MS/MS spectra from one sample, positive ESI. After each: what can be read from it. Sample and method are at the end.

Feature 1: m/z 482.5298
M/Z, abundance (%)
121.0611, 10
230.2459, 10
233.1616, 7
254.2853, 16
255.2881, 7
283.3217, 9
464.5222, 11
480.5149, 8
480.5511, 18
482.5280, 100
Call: The ion is C32H68NO+. This scan alone may not settle the call. Eluted at 12.5 min.

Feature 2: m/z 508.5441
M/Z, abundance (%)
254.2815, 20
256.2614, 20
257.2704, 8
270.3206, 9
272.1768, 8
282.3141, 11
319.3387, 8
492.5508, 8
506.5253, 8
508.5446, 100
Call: Best ion formula, uncertain: C34H70NO+. Eluted at 12.0 min.

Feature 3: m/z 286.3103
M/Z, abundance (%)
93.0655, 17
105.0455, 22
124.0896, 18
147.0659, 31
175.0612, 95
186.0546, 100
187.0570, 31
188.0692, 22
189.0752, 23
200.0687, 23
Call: Best ion formula, uncertain: C18H40NO+. Some main peaks are unassigned, so the spectrum may be mixed. Eluted at 11.7 min.

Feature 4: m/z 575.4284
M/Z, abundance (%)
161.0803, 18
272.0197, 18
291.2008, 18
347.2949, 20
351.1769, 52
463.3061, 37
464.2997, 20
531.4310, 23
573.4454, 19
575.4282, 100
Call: Best ion formula, uncertain: C33H60NaO6+. Eluted at 12.5 min.

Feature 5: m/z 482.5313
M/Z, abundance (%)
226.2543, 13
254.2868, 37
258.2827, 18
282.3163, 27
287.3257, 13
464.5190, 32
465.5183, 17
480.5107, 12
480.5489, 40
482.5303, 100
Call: The ion is C32H68NO+. This scan alone may not settle the call. Eluted at 12.0 min.

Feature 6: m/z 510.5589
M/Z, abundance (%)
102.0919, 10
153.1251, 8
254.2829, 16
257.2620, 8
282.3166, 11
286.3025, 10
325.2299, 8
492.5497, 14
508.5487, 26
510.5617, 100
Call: Best ion formula, uncertain: C34H72NO+. This scan alone may not settle the call. Eluted at 11.4 min.

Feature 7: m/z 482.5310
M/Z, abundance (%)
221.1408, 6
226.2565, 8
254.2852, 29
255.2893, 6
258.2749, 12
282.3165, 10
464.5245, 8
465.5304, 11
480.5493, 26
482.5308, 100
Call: Best ion formula, uncertain: C32H68NO+. This scan alone may not settle the call. Eluted at 13.1 min.

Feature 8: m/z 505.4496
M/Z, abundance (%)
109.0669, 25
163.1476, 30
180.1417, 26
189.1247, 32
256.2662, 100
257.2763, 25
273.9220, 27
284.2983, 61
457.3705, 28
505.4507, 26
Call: By mass alone: 163.1476 C12H19+. No formula scored well. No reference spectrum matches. Eluted at 12.1 min.

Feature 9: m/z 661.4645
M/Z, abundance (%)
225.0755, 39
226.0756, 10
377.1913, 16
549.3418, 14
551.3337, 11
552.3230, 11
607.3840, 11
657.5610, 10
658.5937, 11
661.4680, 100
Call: Best ion formula, uncertain: C37H66NaO8+. Another ion of the same compound would help confirm this. Eluted at 12.2 min.

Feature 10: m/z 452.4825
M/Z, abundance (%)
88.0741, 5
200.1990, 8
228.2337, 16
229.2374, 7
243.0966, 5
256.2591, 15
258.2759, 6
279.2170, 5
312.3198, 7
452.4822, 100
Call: Best ion formula, uncertain: C30H62NO+. Eluted at 12.5 min.

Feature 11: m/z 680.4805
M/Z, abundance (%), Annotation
439.2036, 13, C26H32O4P+
495.2676, 64, C30H40O4P+
496.2677, 22, 
551.3275, 79, C34H48O4P+
552.3359, 23, C34H49O4P+•
553.3280, 12, C33H48NO4P+•
607.3911, 100, C38H56O4P+
608.3929, 26, 
663.4547, 64, C42H64O4P+
664.4540, 41, 
Call: [M+NH4]+ of C42H63O4P, probably Tris(2,4-di-tert-butylphenyl)phosphate, CC(C)(C)c1ccc(OP(=O)(Oc2ccc(C(C)(C)C)cc2C(C)(C)C)Oc2ccc(C(C)(C)C)cc2C(C)(C)C)c(C(C)(C)C)c1. Likely class: Organic phosphoric acids and derivatives. Eluted at 11.9 min.
Chance of each structure for C42H63O4P [M+NH4]+: Tris(2,4-di-tert-butylphenyl)phosphate, CC(C)(C)c1ccc(OP(=O)(Oc2ccc(C(C)(C)C)cc2C(C)(C)C)Oc2ccc(C(C)(C)C)cc2C(C)(C)C)c(C(C)(C)C)c1, p=0.83; something else, p=0.17

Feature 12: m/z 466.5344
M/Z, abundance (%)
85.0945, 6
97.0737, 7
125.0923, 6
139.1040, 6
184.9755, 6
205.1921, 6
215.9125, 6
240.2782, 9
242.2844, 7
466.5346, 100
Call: Best ion formula, uncertain: C32H68N+. Eluted at 13.0 min.

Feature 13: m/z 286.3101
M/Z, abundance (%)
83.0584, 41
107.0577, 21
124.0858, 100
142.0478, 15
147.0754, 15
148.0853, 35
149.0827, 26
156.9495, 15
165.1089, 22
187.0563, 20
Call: No formula scored well. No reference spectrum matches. Eluted at 13.3 min.

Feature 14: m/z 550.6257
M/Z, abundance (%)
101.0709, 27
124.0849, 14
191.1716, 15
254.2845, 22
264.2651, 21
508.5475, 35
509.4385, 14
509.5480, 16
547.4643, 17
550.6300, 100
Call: Best ion formula, uncertain: C38H80N+. This scan alone may not settle the call. Some main peaks are unassigned, so the spectrum may be mixed. Eluted at 12.4 min.

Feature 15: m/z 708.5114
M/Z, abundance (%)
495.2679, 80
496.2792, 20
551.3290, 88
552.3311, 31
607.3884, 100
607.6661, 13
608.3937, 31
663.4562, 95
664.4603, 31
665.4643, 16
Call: Losses from the precursor: C2H7N to 663.4562. No formula scored well. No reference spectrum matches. Eluted at 11.8 min.

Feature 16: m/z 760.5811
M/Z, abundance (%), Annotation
124.0902, 9, 
184.0719, 100, C5H15NO4P+
319.0695, 9, 
343.2326, 9, 
360.3329, 12, 
375.0988, 9, 
379.1830, 10, 
647.4341, 10, 
757.0182, 9, 
760.5780, 43, C42H83NO8P+ (precursor)
Call: Likely the lipid PC 34:1 (C42H82NO8P, [M+H]+). Eluted at 13.0 min.

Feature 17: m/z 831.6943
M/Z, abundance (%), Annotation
125.0011, 12, 
184.0718, 100, C5H15NO4P+
235.2057, 14, C16H27O+
255.2355, 15, 
283.0239, 12, 
411.1873, 12, 
461.2008, 12, 
673.6119, 11, 
745.3689, 11, 
831.6916, 12, C47H96N2O7P+ (precursor)
Call: Tentatively the lipid SM 42:1;O3 (C47H95N2O7P, [M+H]+). Eluted at 13.3 min.

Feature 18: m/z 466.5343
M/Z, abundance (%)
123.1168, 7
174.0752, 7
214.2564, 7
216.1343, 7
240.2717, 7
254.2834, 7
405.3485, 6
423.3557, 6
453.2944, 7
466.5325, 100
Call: Best ion formula, uncertain: C32H68N+. Eluted at 11.9 min.

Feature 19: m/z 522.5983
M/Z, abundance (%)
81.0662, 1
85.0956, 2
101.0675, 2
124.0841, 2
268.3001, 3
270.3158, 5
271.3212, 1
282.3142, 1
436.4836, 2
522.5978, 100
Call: Best ion formula, uncertain: C36H76N+. Eluted at 11.3 min.

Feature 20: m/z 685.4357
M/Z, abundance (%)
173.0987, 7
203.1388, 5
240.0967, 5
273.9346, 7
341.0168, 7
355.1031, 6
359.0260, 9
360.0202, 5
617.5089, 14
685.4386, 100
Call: Best ion formula, uncertain: C42H63NaO4P+. Another ion of the same compound would help confirm this. Eluted at 11.8 min.

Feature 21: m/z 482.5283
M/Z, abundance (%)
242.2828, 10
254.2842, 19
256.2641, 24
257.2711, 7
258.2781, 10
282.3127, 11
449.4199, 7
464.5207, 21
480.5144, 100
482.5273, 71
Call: The ion is C32H68NO+. This scan alone may not settle the call. Eluted at 11.2 min.

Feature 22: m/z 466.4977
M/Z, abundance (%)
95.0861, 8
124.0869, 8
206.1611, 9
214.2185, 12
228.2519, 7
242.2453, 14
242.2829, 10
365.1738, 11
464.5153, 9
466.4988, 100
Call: Best ion formula, uncertain: C31H64NO+. This scan alone may not settle the call. Eluted at 11.4 min.

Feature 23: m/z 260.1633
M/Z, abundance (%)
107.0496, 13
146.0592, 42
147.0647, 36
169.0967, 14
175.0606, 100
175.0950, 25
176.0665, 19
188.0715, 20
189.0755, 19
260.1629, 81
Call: Best ion formula, uncertain: C16H22NO2+. Some main peaks are unassigned, so the spectrum may be mixed. Eluted at 12.5 min.

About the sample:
Organism: Pseudomonas aeruginosa
Instrument: maXis
Strain: PA14
Treatment: bicarbonate
Study: Bicarbonate and Pseudomonas 3D
